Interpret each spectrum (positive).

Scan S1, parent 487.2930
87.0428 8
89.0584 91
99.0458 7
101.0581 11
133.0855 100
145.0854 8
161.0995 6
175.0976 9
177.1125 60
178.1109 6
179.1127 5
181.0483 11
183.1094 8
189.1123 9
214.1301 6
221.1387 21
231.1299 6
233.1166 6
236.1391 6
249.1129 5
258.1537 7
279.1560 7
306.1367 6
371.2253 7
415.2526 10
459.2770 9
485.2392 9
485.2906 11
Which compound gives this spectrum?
Small ions: 145.0854 C7H13O3+, 133.0855 C6H13O3+. tR 3.1 min.

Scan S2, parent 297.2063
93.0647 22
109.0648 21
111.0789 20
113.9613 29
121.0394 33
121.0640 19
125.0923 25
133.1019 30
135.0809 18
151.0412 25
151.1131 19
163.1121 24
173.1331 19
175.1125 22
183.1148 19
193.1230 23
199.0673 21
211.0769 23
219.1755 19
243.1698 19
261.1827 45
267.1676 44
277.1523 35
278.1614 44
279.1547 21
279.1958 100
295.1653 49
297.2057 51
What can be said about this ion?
Ion formula probably C17H29O4+. Some main peaks are unassigned, so the spectrum may be mixed. tR 3.1 min.

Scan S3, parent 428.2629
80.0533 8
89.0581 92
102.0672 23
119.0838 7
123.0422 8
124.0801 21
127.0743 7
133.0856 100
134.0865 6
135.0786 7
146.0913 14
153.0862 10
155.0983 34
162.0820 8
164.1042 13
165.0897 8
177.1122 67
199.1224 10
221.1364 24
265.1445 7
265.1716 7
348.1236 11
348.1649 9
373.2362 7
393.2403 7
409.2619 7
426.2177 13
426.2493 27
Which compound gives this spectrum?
Ion formula probably C22H38NO7+. A better scan would help confirm this. tR 3.1 min.
